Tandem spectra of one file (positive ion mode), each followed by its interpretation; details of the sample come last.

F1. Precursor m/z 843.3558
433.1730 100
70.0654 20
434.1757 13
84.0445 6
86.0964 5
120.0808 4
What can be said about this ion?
Ion formula probably C46H52N4NaO10+. Observed at 3.7 min.
Peak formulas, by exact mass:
- 70.0654 = C4H8N+
- 84.0445 = C4H6NO+
- 86.0964 = C5H12N+

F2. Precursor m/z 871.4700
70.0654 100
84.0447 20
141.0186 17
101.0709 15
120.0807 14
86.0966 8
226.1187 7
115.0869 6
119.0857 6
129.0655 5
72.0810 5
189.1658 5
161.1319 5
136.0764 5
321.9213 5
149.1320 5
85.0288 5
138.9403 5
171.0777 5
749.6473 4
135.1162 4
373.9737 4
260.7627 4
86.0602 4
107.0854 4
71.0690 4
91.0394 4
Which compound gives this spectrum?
Low-mass fragments fit 161.1319 C12H17+, 141.0186 C6H5O4+, 129.0655 C5H9N2O2+, 120.0807 C8H10N+, 119.0857 C9H11+, 115.0869 C5H11N2O+, 101.0709 C4H9N2O+, 86.0966 C5H12N+, 84.0447 C4H6NO+, 72.0810 C4H10N+, 70.0654 C4H8N+. Possible markers: 84.0447 (glutamate or glutamine fragment), 70.0654 (proline immonium). Observed at 4.4 min.

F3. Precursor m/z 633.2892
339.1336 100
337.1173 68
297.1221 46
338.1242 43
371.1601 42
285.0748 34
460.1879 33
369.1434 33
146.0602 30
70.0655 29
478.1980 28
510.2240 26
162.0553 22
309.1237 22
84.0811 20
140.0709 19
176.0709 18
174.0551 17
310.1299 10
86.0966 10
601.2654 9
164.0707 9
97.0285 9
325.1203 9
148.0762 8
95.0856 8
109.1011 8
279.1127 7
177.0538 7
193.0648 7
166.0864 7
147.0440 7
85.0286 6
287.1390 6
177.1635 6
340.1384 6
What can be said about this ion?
Likely C=CC1=C(C)C(Cc2[nH]c(C3c4[nH]c(CC5NC(=O)C(C)=C5CCO)c(C)c4C(=O)C3C(=O)OC)c(CCC(=O)O)c2C)NC1=O (C34H40N4O8, [M+H]+). Observed at 4.0 min.
Chance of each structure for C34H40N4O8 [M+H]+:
- C=CC1=C(C)C(Cc2[nH]c(C3c4[nH]c(CC5NC(=O)C(C)=C5CCO)c(C)c4C(=O)C3C(=O)OC)c(CCC(=O)O)c2C)NC1=O: 70%
- something else: 30%
Peak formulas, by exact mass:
- 70.0655 = C4H8N+
- 84.0811 = C5H10N+
- 85.0286 = C4H5O2+
- 86.0966 = C5H12N+
- 95.0856 = C7H11+
- 97.0285 = C5H5O2+
- 109.1011 = C8H13+
- 140.0709 = C7H10NO2+
- 146.0602 = C9H8NO+
- 147.0440 = C9H7O2+
- 148.0762 = C9H10NO+
- 162.0553 = C9H8NO2+
- 164.0707 = C9H10NO2+
- 166.0864 = C9H12NO2+
- 174.0551 = C10H8NO2+
- 176.0709 = C10H10NO2+
- 177.0538 = C10H9O3+
- 177.1635 = C13H21+
- 193.0648 = C14H9O+
- 279.1127 = C17H15N2O2+
- 285.0748 = C16H13O5+
- 287.1390 = C16H19N2O3+
- 297.1221 = C17H17N2O3+
- 309.1237 = C18H17N2O3+
- 337.1173 = C19H17N2O4+
- 338.1242 = C16H20NO7+
- 339.1336 = C19H19N2O4+
- 369.1434 = C20H21N2O5+
- 371.1601 = C20H23N2O5+
- 478.1980 = C26H28N3O6+
- 510.2240 = C27H32N3O7+
- 601.2654 = C33H37N4O7+ loss of CH4O

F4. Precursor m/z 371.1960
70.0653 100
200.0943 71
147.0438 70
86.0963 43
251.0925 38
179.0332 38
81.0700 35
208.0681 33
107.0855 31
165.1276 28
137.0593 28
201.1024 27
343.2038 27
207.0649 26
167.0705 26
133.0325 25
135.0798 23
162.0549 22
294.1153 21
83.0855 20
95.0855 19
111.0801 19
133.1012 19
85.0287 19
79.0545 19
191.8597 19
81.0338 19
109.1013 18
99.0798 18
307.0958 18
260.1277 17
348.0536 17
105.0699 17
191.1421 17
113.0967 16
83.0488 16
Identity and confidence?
Ion formula probably C21H27N2O4+. Observed at 4.0 min.
Peak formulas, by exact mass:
- 70.0653 = C4H8N+
- 79.0545 = C6H7+
- 81.0338 = C5H5O+
- 81.0700 = C6H9+
- 83.0488 = C5H7O+
- 83.0855 = C6H11+
- 85.0287 = C4H5O2+
- 86.0963 = C5H12N+
- 95.0855 = C7H11+
- 99.0798 = C6H11O+
- 105.0699 = C8H9+
- 107.0855 = C8H11+
- 109.1013 = C8H13+
- 111.0801 = C7H11O+
- 113.0967 = C7H13O+
- 133.1012 = C10H13+
- 135.0798 = C9H11O+
- 137.0593 = C8H9O2+
- 147.0438 = C9H7O2+
- 162.0549 = C9H8NO2+
- 165.1276 = C11H17O+
- 167.0705 = C9H11O3+
- 179.0332 = C9H7O4+
- 191.1421 = C13H19O+
- 200.0943 = C12H12N2O+•
- 201.1024 = C12H13N2O+
- 207.0649 = C11H11O4+
- 260.1277 = C15H18NO3+

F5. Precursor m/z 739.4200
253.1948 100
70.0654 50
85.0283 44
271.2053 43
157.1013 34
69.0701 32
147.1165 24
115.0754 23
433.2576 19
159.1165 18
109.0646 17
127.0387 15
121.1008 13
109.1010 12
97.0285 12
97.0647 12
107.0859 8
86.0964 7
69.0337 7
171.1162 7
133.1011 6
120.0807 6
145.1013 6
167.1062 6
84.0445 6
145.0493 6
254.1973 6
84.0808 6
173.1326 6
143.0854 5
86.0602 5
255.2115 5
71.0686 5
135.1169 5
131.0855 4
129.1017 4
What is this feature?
Tentative formulas, best first: C34H63N2O15+ (score 0.10, explains 95%). Low-mass fragments fit 173.1326 C13H17+, 171.1162 C13H15+, 159.1165 C12H15+, 157.1013 C12H13+, 147.1165 C11H15+, 145.1013 C11H13+, 143.0854 C11H11+, 133.1011 C10H13+, 127.0387 C6H7O3+, 121.1008 C9H13+, 120.0807 C8H10N+, 115.0754 C6H11O2+, 109.1010 C8H13+, 109.0646 C7H9O+, 107.0859 C8H11+, 97.0647 C6H9O+, 97.0285 C5H5O2+, 86.0964 C5H12N+, 86.0602 C4H8NO+, 85.0283 C4H5O2+, 84.0808 C5H10N+, 84.0445 C4H6NO+, 70.0654 C4H8N+, 69.0701 C5H9+, 69.0337 C4H5O+. Possible markers: 70.0654 (proline immonium). Observed at 3.8 min.

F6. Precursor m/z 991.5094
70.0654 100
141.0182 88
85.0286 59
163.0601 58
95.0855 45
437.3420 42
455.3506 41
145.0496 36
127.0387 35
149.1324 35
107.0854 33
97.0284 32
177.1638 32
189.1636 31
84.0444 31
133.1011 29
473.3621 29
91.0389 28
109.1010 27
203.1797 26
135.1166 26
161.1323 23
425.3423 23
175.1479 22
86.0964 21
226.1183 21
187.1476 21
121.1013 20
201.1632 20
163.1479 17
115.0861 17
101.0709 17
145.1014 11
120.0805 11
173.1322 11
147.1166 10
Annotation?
Low-mass fragments fit 173.1322 C13H17+, 163.1479 C12H19+, 163.0601 C6H11O5+, 161.1323 C12H17+, 149.1324 C11H17+, 147.1166 C11H15+, 145.1014 C11H13+, 145.0496 C6H9O4+, 141.0182 C6H5O4+, 135.1166 C10H15+, 133.1011 C10H13+, 127.0387 C6H7O3+, 121.1013 C9H13+, 120.0805 C8H10N+, 115.0861 C5H11N2O+, 109.1010 C8H13+, 107.0854 C8H11+, 101.0709 C4H9N2O+, 97.0284 C5H5O2+, 95.0855 C7H11+, 91.0389 C3H7O3+, 86.0964 C5H12N+, 85.0286 C4H5O2+, 84.0444 C4H6NO+, 70.0654 C4H8N+. Possible markers: 163.0601 (hexose oxonium), 86.0964 (leucine or isoleucine immonium), 84.0444 (glutamate or glutamine fragment). Observed at 4.3 min.

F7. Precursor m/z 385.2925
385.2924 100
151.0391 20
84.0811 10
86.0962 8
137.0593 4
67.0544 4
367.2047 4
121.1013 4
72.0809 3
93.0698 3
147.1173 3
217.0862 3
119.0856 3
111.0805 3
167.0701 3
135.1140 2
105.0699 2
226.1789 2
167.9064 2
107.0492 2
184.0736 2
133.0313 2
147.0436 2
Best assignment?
Low-mass fragments fit 147.1173 C11H15+, 121.1013 C9H13+, 119.0856 C9H11+, 111.0805 C7H11O+, 107.0492 C7H7O+, 105.0699 C8H9+, 93.0698 C7H9+, 86.0962 C5H12N+, 84.0811 C5H10N+, 72.0809 C4H10N+, 67.0544 C5H7+. Possible markers: 84.0811 (lysine or pipecolate immonium). Observed at 3.9 min.

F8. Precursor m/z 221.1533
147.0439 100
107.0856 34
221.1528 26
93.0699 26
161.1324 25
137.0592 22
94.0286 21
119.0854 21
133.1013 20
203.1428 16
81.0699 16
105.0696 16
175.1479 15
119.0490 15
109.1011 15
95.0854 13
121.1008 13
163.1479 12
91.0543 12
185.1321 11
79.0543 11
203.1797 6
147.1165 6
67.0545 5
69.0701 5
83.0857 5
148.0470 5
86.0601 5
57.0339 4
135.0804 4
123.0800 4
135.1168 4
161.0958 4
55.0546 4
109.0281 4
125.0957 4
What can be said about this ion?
Composition C14H21O2+; not identified further. Observed at 4.3 min.
Peak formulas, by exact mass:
- 55.0546 = C4H7+
- 57.0339 = C3H5O+
- 67.0545 = C5H7+
- 69.0701 = C5H9+
- 79.0543 = C6H7+
- 81.0699 = C6H9+
- 83.0857 = C6H11+
- 91.0543 = C7H7+
- 93.0699 = C7H9+
- 95.0854 = C7H11+
- 105.0696 = C8H9+
- 107.0856 = C8H11+
- 109.0281 = C6H5O2+
- 109.1011 = C8H13+
- 119.0490 = C8H7O+
- 119.0854 = C9H11+
- 121.1008 = C9H13+
- 123.0800 = C8H11O+ loss of C6H10O
- 125.0957 = C8H13O+ loss of C6H8O
- 133.1013 = C10H13+ loss of C4H8O2
- 135.0804 = C9H11O+ loss of C5H10O
- 135.1168 = C10H15+ loss of C4H6O2
- 137.0592 = C8H9O2+ loss of C6H12
- 147.1165 = C11H15+ loss of C3H6O2
- 161.0958 = C11H13O+ loss of C3H8O
- 161.1324 = C12H17+ loss of C2H4O2
- 163.1479 = C12H19+ loss of C2H2O2
- 175.1479 = C13H19+ loss of CH2O2
- 185.1321 = C14H17+ loss of 2 H2O
- 203.1428 = C14H19O+ loss of H2O
- 221.1528 = C14H21O2+ (precursor)

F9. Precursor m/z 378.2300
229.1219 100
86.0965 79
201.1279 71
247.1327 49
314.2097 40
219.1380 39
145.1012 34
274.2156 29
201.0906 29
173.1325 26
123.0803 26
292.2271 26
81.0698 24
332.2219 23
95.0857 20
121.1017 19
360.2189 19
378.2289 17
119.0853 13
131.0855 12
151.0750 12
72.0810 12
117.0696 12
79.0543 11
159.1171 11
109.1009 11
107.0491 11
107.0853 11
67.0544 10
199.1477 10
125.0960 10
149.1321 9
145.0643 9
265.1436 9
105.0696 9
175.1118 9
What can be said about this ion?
Tentative formulas, best first: C21H33ClN3O+ (score 0.31, explains 84%). Mass differences fit H2O to 360.2189. Low-mass fragments fit 173.1325 C13H17+, 159.1171 C12H15+, 149.1321 C11H17+, 145.1012 C11H13+, 131.0855 C10H11+, 125.0960 C8H13O+, 123.0803 C8H11O+, 121.1017 C9H13+, 119.0853 C9H11+, 117.0696 C9H9+, 109.1009 C8H13+, 107.0853 C8H11+, 107.0491 C7H7O+, 105.0696 C8H9+, 95.0857 C7H11+, 86.0965 C5H12N+, 81.0698 C6H9+, 79.0543 C6H7+, 72.0810 C4H10N+, 67.0544 C5H7+. Possible markers: 86.0965 (leucine or isoleucine immonium). Observed at 4.2 min.

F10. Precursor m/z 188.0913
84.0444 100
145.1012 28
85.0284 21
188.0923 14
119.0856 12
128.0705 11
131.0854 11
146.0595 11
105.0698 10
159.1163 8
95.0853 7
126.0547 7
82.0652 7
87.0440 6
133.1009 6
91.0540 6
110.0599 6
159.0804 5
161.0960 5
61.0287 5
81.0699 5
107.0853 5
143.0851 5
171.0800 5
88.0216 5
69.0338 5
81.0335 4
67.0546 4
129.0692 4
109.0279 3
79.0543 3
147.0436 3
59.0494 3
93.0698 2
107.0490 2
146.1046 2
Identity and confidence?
Ion formula probably C8H14NO4+. Observed at 4.1 min.
Chance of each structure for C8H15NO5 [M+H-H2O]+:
- 2-(Acetylamino)-2,6-Dideoxy-Alpha-Galactopyranose, CC(=O)NC1C(O)OC(C)C(O)C1O: 14%
- something else: 86%
Peak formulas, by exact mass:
- 61.0287 = C2H5O2+
- 67.0546 = C5H7+
- 69.0338 = C4H5O+
- 81.0335 = C5H5O+
- 81.0699 = C6H9+
- 82.0652 = C5H8N+
- 84.0444 = C4H6NO+
- 85.0284 = C4H5O2+
- 87.0440 = C4H7O2+
- 91.0540 = C7H7+ loss of CH7NO4
- 95.0853 = C7H11+ loss of CH3NO4
- 110.0599 = C6H8NO+ loss of C2H6O3
- 126.0547 = C6H8NO2+ loss of C2H6O2
- 128.0705 = C6H10NO2+ loss of C2H4O2
- 188.0923 = C8H14NO4+ (precursor)

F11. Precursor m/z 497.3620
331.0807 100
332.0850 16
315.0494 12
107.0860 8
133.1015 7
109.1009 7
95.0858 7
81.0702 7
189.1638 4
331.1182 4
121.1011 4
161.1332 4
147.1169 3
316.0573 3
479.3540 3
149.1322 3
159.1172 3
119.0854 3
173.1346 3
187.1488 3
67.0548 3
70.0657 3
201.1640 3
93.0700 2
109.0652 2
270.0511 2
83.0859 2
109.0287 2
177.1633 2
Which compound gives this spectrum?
Ion formula probably C32H49O4+. Some main peaks are unassigned, so the spectrum may be mixed. Observed at 4.3 min.

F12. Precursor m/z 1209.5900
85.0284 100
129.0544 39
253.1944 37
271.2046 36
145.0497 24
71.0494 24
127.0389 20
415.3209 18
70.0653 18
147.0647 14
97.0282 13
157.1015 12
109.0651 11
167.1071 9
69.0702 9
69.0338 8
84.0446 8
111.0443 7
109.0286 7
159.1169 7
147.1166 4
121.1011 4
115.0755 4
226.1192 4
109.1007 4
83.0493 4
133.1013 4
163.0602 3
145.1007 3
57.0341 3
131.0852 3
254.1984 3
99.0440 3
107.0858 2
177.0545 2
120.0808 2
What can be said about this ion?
Low-mass fragments fit 167.1071 C10H15O2+, 159.1169 C12H15+, 157.1015 C12H13+, 129.0544 C6H9O3+, 127.0389 C6H7O3+, 111.0443 C6H7O2+, 109.0651 C7H9O+, 109.0286 C6H5O2+, 97.0282 C5H5O2+, 85.0284 C4H5O2+, 84.0446 C4H6NO+, 71.0494 C4H7O+, 70.0653 C4H8N+, 69.0702 C5H9+, 69.0338 C4H5O+. Possible markers: 70.0653 (proline immonium). Observed at 3.8 min.

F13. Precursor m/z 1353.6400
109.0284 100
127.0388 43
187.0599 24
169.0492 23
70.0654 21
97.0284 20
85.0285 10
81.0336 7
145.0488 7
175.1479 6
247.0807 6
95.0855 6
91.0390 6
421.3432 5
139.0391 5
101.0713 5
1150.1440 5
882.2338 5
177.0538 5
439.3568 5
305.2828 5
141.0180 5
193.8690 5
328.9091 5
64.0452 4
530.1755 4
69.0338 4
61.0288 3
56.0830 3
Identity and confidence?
Low-mass fragments fit 139.0391 C7H7O3+, 127.0388 C6H7O3+, 109.0284 C6H5O2+, 101.0713 C4H9N2O+, 97.0284 C5H5O2+, 95.0855 C7H11+, 91.0390 C3H7O3+, 85.0285 C4H5O2+, 81.0336 C5H5O+, 70.0654 C4H8N+. Possible markers: 70.0654 (proline immonium). Observed at 4.0 min.

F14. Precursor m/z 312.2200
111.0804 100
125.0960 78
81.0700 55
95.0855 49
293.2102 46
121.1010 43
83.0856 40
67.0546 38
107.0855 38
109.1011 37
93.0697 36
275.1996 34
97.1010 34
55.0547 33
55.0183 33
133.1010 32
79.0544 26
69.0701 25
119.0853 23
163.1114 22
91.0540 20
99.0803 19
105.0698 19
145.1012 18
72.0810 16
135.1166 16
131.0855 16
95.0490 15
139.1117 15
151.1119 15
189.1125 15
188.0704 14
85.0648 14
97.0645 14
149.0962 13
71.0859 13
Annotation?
Low-mass fragments fit 135.1166 C10H15+, 133.1010 C10H13+, 121.1010 C9H13+, 119.0853 C9H11+, 111.0804 C7H11O+, 109.1011 C8H13+, 107.0855 C8H11+, 105.0698 C8H9+, 99.0803 C6H11O+, 97.1010 C7H13+, 97.0645 C6H9O+, 95.0855 C7H11+, 95.0490 C6H7O+, 93.0697 C7H9+, 91.0540 C7H7+, 85.0648 C5H9O+, 83.0856 C6H11+, 81.0700 C6H9+, 79.0544 C6H7+, 72.0810 C4H10N+, 71.0859 C5H11+, 69.0701 C5H9+, 67.0546 C5H7+, 55.0547 C4H7+, 55.0183 C3H3O+. Possible markers: 91.0540 (benzyl or tropylium). Observed at 4.3 min.

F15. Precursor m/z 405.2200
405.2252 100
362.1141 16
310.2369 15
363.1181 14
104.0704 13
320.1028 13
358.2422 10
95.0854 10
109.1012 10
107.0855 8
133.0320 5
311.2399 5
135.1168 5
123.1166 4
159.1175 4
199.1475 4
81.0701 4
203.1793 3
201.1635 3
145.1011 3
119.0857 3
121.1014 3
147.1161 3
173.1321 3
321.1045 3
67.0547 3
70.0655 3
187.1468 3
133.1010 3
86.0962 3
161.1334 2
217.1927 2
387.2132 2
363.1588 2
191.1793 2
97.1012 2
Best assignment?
Low-mass fragments fit 173.1321 C13H17+, 147.1161 C11H15+, 145.1011 C11H13+, 135.1168 C10H15+, 133.1010 C10H13+, 123.1166 C9H15+, 121.1014 C9H13+, 119.0857 C9H11+, 109.1012 C8H13+, 107.0855 C8H11+, 104.0704 C4H10NO2+, 97.1012 C7H13+, 95.0854 C7H11+, 86.0962 C5H12N+, 81.0701 C6H9+, 70.0655 C4H8N+, 67.0547 C5H7+. Possible markers: 86.0962 (leucine or isoleucine immonium), 70.0655 (proline immonium). Observed at 4.3 min.

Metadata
Source given for the study: C57BL/6N
MS platform: Q Exactive
Material: control food
Extract: methanol-water (1:1)
Time: pre sleep deprivation
Method: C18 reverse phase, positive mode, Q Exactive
Latitude and longitude as deposited: 42.06 N, 87.67 W
Dataset: ONR Primary - Stool
Keywords: sleep, GNPS, ONR, Stool, Metabolomics
Accession: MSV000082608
